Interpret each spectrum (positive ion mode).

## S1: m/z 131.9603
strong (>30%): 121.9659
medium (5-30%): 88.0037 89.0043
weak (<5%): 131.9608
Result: Reads as inorganic or metal-containing ion. This scan alone may not settle the call. Confidence 0.76. Retention time: 13.9 min.

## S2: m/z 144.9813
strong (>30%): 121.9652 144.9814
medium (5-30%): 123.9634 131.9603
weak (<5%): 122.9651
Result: Reads as inorganic or metal-containing ion. Confidence 0.80. Retention time: 14.0 min.

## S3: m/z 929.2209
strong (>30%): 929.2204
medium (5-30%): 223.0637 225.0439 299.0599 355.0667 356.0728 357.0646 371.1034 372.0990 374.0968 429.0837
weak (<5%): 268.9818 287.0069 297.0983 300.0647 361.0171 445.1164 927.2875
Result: Reads as siloxane background ion. This scan alone may not settle the call. Confidence 0.93. Retention time: 14.1 min.

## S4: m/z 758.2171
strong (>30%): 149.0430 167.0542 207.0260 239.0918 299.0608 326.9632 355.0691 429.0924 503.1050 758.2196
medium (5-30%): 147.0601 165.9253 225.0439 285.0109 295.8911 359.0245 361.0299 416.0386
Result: Reads as siloxane background ion. This scan alone may not settle the call. Confidence 0.93. Retention time: 14.3 min.

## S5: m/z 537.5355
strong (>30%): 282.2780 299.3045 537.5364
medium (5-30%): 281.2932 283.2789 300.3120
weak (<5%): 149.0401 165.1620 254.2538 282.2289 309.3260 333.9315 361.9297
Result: [M+H]+ of C34H68N2O2; a weak lead is N-[2-(hexadecanoylamino)ethyl]hexadecanamide, CCCCCCCCCCCCCCCC(=O)NCCNC(=O)CCCCCCCCCCCCCCC or something close to it. Class: Fatty Acyls. Confidence 0.65. Retention time: 14.3 min.
Candidates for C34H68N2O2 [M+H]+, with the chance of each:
  N-[2-(hexadecanoylamino)ethyl]hexadecanamide, CCCCCCCCCCCCCCCC(=O)NCCNC(=O)CCCCCCCCCCCCCCC (0.65)
  not listed (0.35)
Peak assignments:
  537.5364 precursor
  299.3045 C18H39N2O+
  282.2780 C18H36NO+
  281.2932 C18H37N2+

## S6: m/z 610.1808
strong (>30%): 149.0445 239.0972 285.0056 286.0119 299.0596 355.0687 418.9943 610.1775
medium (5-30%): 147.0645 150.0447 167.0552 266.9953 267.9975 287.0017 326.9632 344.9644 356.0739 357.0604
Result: Reads as siloxane background ion. This scan alone may not settle the call. Confidence 0.93. Retention time: 14.3 min.

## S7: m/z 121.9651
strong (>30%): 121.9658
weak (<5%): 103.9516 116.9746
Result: Reads as inorganic or metal-containing ion. This scan alone may not settle the call. Confidence 0.73. Retention time: 14.3 min.

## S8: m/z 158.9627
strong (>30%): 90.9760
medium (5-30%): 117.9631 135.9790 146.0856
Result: Reads as inorganic or metal-containing ion. Confidence 0.80. Retention time: 14.4 min.

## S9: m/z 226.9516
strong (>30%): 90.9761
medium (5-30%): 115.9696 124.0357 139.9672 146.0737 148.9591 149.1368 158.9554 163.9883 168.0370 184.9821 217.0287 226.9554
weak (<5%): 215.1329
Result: Reads as salt cluster ion (C3HO4F3Na3+). This scan alone may not settle the call. Confidence 0.95. Retention time: 14.4 min.

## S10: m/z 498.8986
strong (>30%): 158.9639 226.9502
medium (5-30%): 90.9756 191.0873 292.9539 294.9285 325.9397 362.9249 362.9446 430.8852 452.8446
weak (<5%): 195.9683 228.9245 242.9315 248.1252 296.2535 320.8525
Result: Reads as inorganic or metal-containing ion. Confidence 0.80. Retention time: 14.6 min.

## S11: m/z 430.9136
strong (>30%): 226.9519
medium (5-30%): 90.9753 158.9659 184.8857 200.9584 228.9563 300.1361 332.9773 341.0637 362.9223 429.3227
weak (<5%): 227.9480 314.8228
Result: Reads as inorganic or metal-containing ion. Confidence 0.80. Retention time: 14.6 min.

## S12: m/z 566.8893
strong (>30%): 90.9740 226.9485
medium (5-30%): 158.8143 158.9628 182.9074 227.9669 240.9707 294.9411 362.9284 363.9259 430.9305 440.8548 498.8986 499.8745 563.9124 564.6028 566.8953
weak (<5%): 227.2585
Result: Reads as inorganic or metal-containing ion. Confidence 0.80. Retention time: 14.6 min.

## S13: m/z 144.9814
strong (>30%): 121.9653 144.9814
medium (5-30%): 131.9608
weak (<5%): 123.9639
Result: Reads as inorganic or metal-containing ion. Confidence 0.80. Retention time: 14.6 min.

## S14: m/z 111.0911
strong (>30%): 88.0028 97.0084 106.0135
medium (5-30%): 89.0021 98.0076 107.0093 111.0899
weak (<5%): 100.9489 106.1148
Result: Best ion formula, uncertain: C6H11N2+. This scan alone may not settle the call. Some main peaks are unassigned, so the spectrum may be mixed. Retention time: 14.6 min.

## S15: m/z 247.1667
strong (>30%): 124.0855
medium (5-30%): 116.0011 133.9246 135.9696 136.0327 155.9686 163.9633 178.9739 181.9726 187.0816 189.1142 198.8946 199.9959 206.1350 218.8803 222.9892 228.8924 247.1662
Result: Composition C12H19N6+; not identified further. This scan alone may not settle the call. Confidence 0.97. Retention time: 14.7 min.
Peak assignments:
  247.1662 precursor
  189.1142 C10H13N4+
  124.0855 C6H10N3+

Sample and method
Sample origin: Citrus sinensis
Acquired on: maXis 4G
Run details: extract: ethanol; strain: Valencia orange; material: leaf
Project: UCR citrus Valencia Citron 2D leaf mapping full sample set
